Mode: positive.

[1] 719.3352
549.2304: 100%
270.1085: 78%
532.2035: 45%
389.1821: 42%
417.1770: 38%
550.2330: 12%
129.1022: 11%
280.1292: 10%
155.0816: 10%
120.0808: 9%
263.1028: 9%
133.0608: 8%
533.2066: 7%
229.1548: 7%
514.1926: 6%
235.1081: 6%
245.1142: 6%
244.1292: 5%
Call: Small ions: 155.0816 C7H11N2O2+, 120.0808 C8H10N+. Candidate ion formulas, none certain: C31H51N4O15+ 0.10. tR 2.7 min.

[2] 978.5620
326.2076: 100%
453.2455: 32%
340.1617: 31%
229.1549: 28% = C11H21N2O3+
226.1189: 22% = C10H16N3O3+
635.3521: 15%
522.2679: 14%
425.2506: 13%
636.3347: 11%
618.3257: 10%
653.3629: 9%
357.1882: 6%
327.2121: 6%
540.2768: 5%
505.2384: 4%
625.3661: 4%
523.2505: 4%
436.2203: 4%
Call: Likely formula C45H75N11O13 ([M+H]+, ion C45H76N11O13+). This scan alone may not settle the call. Confidence 0.72. tR 3.5 min.

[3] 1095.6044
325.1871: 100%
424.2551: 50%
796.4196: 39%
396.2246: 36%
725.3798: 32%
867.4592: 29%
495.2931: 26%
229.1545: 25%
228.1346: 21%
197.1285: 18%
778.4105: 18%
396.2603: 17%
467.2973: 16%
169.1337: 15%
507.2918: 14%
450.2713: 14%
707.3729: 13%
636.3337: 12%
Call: Small ions: 169.1337 C9H17N2O+. tR 2.9 min.

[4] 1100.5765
594.3250: 100%
365.2185: 82%
337.2235: 71%
230.1137: 34%
609.3399: 20%
183.1493: 17% = C10H19N2O+
838.4456: 17%
577.2980: 16%
595.3279: 15%
217.1338: 13% = C13H17N2O+
245.1286: 12% = C14H17N2O2+
252.1344: 10% = C12H18N3O3+
871.4714: 9%
263.1390: 8% = C14H19N2O3+
155.0815: 8% = C7H11N2O2+
366.2217: 8%
360.1918: 7%
581.3451: 6%
Call: Composition C55H78N11O13+; not identified further. Class: Carboxylic acids and derivatives. Confidence 0.98. tR 3.6 min.

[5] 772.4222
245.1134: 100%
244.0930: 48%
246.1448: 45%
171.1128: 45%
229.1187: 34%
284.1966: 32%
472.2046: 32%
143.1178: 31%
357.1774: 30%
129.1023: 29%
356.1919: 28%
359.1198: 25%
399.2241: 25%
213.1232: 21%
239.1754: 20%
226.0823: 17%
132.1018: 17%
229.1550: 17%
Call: Unknown. tR 3.2 min.

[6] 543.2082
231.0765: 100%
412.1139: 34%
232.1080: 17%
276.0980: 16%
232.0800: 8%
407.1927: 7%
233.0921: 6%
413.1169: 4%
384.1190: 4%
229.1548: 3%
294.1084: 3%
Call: Candidate ion formulas, none certain: C26H31N4O9+ 0.08. tR 4.1 min.

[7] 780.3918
780.3906: 100% = C37H55N7NaO10+ (precursor)
681.3223: 35%
682.3254: 7%
244.1293: 3%
663.3121: 3%
552.2791: 2%
635.3162: 2%
229.1548: 2% = C11H21N2O3+
169.1337: 2% = C9H17N2O+
762.3696: 2%
129.1023: 1%
409.2216: 1%
Call: Likely formula C37H55N7O10 ([M+Na]+, ion C37H55N7NaO10+). Class: Carboxylic acids and derivatives. Another ion of the same compound would help confirm this. Confidence 0.82. tR 3.4 min.

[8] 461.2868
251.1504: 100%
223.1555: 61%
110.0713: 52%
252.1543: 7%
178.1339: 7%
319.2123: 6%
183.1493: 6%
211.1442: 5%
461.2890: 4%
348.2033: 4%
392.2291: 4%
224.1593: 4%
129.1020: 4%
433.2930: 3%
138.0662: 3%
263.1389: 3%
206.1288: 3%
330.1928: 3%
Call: Unassigned. tR 3.5 min.

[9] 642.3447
226.1187: 100% = C10H16N3O3+
472.2405: 72% = C20H34N5O8+
355.1614: 38%
245.1133: 33%
455.2131: 15% = C20H31N4O8+
136.0757: 11% = C8H10NO+
396.1920: 10%
129.1023: 9%
198.1237: 9% = C9H16N3O2+
115.0866: 8% = C5H11N2O+
473.2435: 8%
357.1776: 7% = C15H25N4O6+
327.2029: 5%
227.1228: 5%
183.1496: 5% = C10H19N2O+
229.1551: 5% = C11H21N2O3+
375.1873: 5% = C15H27N4O7+
215.1389: 5% = C10H19N2O3+
Call: Likely formula C28H47N7O10 ([M+H]+, ion C28H48N7O10+). Class: Polypeptides. This scan alone may not settle the call. Confidence 0.90. tR 2.5 min.

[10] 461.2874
251.1504: 100% = C12H19N4O2+
223.1555: 61% = C11H19N4O+
110.0714: 50% = C5H8N3+
229.1549: 18% = C11H21N2O3+
319.2131: 8% = C17H27N4O2+
252.1541: 8%
183.1493: 7% = C10H19N2O+
178.1339: 7% = C10H16N3+
129.1023: 6%
361.1955: 6%
461.2881: 5% = C23H37N6O4+ (precursor)
206.1289: 5% = C11H16N3O+
433.2925: 5% = C22H37N6O3+ loss of CO
213.1235: 5% = C10H17N2O3+
211.1442: 5% = C11H19N2O2+
224.1591: 4%
348.2036: 4% = C17H26N5O3+
169.1335: 4%
Call: Tentative composition C23H37N6O4+. Confidence 0.57. tR 2.7 min.

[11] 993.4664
261.1235: 100% = C14H17N2O3+
233.1286: 52% = C13H17N2O2+
505.2045: 34%
376.1870: 32%
358.1359: 28%
488.1773: 16%
230.0773: 15%
584.2355: 15%
489.2713: 13%
279.1339: 12%
601.2628: 12%
471.1509: 12%
389.2187: 12%
573.2662: 11%
460.1819: 10%
116.0706: 10% = C5H10NO2+
618.2906: 9%
276.1344: 9% = C14H18N3O3+
Call: Likely formula C47H64N10O14 ([M+H]+, ion C47H65N10O14+). Confidence 0.71. tR 3.6 min.

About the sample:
Organism or sample type: Streptomyces sp.
Acquired on: Q Exactive
Run details: extract: methanol; time: 14 days; method: C18 reversed phase, positive mode DDA, Q Exactive; medium: ISP-2 agar; material: culture extract
Project: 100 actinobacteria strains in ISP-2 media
